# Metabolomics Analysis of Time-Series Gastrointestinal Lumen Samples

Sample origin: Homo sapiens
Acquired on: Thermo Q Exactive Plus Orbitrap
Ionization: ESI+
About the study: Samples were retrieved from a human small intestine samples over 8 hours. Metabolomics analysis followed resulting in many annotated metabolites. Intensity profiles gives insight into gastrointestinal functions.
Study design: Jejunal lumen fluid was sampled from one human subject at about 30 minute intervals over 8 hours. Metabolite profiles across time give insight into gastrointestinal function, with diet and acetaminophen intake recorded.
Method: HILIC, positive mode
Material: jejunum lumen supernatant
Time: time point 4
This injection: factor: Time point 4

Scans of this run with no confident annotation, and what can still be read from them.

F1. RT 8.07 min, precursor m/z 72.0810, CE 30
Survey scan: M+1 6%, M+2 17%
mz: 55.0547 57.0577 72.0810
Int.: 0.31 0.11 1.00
annotation: [C4H7+ loss of NH3] - [C4H10N+ precursor]
-> Ion formula C4H10N+; adduct and structure open. Possibly formed in the source.

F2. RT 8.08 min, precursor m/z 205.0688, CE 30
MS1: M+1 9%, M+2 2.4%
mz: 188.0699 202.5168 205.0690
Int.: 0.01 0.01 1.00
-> Ion formula C6H14NaO6+; adduct and structure open. This ion alone may not settle the call.

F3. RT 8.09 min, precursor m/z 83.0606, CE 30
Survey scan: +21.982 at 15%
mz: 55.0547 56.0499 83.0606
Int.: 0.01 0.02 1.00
annotation: - [C3H6N+ loss of HCN] [C4H7N2+ precursor]
-> Likely formula C4H6N2 ([M+H]+, ion C4H7N2+).
Candidates for C4H6N2 [M+H]+, with the chance of each: Fomepizole, Cc1cn[nH]c1: 35%; 4-methylimidazole, Cc1cnc[nH]1: 5%; N-methylpyrazole, Cn1cccn1: 4%; 5-methyl-1H-pyrazole, Cc1ccn[nH]1: 3%; 1-Methylimidazole, Cn1ccnc1: 3%; not listed: 50%

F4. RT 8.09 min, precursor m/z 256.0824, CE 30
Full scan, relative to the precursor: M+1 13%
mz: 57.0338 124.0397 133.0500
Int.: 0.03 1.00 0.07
annotation: - [C6H6NO2+ (*[n+]1cccc(C(=O)[O-])c1)] [C5H9O4+ (*C1OC(CO)C(O)C1O)]
-> [M]+ of C11H14NO6, probably ribosylnicotinic acid, O=C([O-])c1ccc[n+](C2OC(CO)C(O)C2O)c1. Likely class: Organooxygen compounds.
Candidates for C11H13NO6 [M]+, with the chance of each: ribosylnicotinic acid, O=C([O-])c1ccc[n+](C2OC(CO)C(O)C2O)c1: 83%; not listed: 17%

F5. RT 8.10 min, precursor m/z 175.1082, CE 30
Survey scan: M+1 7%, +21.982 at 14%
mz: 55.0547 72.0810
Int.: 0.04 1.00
annotation: - [C4H10N+]
-> Likely Gly-Val, CC(C)C(NC(=O)CN)C(=O)O or a close isomer (C7H14N2O3, [M+H]+). Likely class: Carboxylic acids and derivatives.
Candidates for C7H14N2O3 [M+H]+, with the chance of each: Gly-Val, CC(C)C(NC(=O)CN)C(=O)O: 77%; not listed: 23%

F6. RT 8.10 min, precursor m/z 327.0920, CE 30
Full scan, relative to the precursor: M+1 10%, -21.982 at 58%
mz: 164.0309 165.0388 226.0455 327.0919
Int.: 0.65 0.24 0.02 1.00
annotation: [C3H6N3O5+] [C4H6N4NaO2+] - [C10H16N4NaO7+ precursor]
-> [M+Na]+ of C10H16N4O7; a weak lead is Vicine, Nc1nc(N)c(OC2OC(CO)C(O)C(O)C2O)c(=O)[nH]1 or something close to it. Likely class: Organooxygen compounds.
Candidates for C10H16N4O7 [M+Na]+, with the chance of each: Vicine, Nc1nc(N)c(OC2OC(CO)C(O)C(O)C2O)c(=O)[nH]1: 63%; not listed: 37%

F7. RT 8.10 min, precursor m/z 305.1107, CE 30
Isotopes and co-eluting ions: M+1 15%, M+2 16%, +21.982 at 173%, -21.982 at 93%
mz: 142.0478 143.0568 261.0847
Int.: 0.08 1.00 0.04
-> Ion formula C13H18N2NaO5+; adduct and structure open. This ion alone may not settle the call.

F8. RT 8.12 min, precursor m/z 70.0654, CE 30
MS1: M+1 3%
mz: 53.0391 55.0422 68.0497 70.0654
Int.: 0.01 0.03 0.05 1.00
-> Ion formula C4H8N+; adduct and structure open.

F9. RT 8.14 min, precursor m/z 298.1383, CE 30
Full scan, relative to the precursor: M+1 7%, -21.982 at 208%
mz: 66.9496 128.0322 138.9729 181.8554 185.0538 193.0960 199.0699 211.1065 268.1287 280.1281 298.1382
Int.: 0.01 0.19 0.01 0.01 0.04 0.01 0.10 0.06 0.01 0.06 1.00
annotation: - [C3H7NNaO3+] - - [C5H10N2NaO4+] [C8H14N2NaO2+] [C6H12N2NaO4+ loss of C5H9NO] [C8H16N2NaO3+ loss of C3H5NO2] - [C11H19N3NaO4+ loss of H2O] [C11H21N3NaO5+ precursor]
-> [M+Na]+ of C11H21N3O5; a weak lead is Val-Ala-Ser, CC(NC(=O)C(N)C(C)C)C(=O)NC(CO)C(=O)O or something close to it. Likely class: Polypeptides.
Candidates for C11H21N3O5 [M+Na]+, with the chance of each: Val-Ala-Ser, CC(NC(=O)C(N)C(C)C)C(=O)NC(CO)C(=O)O: 52%; Ile-Gly-Ser, CCC(C)C(N)C(=O)NCC(=O)NC(CO)C(=O)O: 3%; not listed: 45%

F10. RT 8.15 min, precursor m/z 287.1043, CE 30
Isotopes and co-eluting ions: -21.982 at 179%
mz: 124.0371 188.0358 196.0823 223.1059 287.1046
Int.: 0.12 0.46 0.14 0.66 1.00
annotation: [C4H7NNaO2+] [C5H11NNaO3S+ loss of C5H9NO] - [C9H16N2NaO3+ loss of CH4OS] [C10H20N2NaO4S+ precursor]
-> Likely formula C10H20N2O4S ([M+Na]+, ion C10H20N2NaO4S+). Likely class: Carboxylic acids and derivatives.
Candidates for C10H20N2O4S [M+Na]+, with the chance of each: CC(C)C(N)C(=O)NC(CC[S+](C)[O-])C(=O)O: 28%; CC(C)C(NC(=O)C(N)CCS(C)=O)C(=O)O (in silico): 7%; not listed: 65%

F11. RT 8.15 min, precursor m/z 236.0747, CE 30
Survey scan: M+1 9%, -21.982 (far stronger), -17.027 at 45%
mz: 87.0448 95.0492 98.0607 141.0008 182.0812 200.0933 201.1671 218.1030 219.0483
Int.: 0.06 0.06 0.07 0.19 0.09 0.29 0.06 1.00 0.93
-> Tentative composition C12H14NO2S+. A better scan would help confirm this.

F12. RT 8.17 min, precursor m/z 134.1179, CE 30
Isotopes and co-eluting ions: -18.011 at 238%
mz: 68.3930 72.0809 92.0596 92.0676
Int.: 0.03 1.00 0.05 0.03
annotation: - [C4H10N+ loss of C2H6O2] - -
-> Likely formula C6H15NO2 ([M+H]+, ion C6H16NO2+).
Candidates for C6H15NO2 [M+H]+, with the chance of each: 2-(2-(Dimethylamino)ethoxy)ethanol, CN(C)CCOCCO: 7%; 2-(3-amino-2-methylpropoxy)ethanol, CC(CN)COCCO: 4%; not listed: 89%

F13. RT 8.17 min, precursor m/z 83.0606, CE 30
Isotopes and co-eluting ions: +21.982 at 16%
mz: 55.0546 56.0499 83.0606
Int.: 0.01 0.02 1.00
annotation: - [C3H6N+ loss of HCN] [C4H7N2+ precursor]
-> Likely formula C4H6N2 ([M+H]+, ion C4H7N2+). A better scan would help confirm this.
Candidates for C4H6N2 [M+H]+, with the chance of each: Fomepizole, Cc1cn[nH]c1: 31%; 4-methylimidazole, Cc1cnc[nH]1: 5%; N-methylpyrazole, Cn1cccn1: 3%; 5-methyl-1H-pyrazole, Cc1ccn[nH]1: 3%; 1-Methylimidazole, Cn1ccnc1: 3%; not listed: 55%

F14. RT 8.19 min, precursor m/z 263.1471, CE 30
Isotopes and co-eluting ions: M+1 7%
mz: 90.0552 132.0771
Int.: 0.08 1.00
annotation: [C3H8NO2+] [C4H10N3O2+]
-> [2M+H]+ of C4H9N3O2, probably Creatine, CN(CC(=O)O)C(=N)N. Likely class: Carboxylic acids and derivatives. This ion alone may not settle the call.

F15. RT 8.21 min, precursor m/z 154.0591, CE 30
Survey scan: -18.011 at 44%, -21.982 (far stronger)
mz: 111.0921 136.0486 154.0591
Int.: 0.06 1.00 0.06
annotation: - [C4H7N3NaO+ loss of H2O] [C4H9N3NaO2+ precursor]
-> [M+Na]+ of C4H9N3O2, probably Creatine, CN(CC(=O)O)C(=N)N. Likely class: Carboxylic acids and derivatives.
Candidates for C4H9N3O2 [M+Na]+, with the chance of each: Creatine, CN(CC(=O)O)C(=N)N: 78%; 2-carbamimidamidopropanoic acid, CC(NC(=N)N)C(=O)O: 5%; not listed: 17%
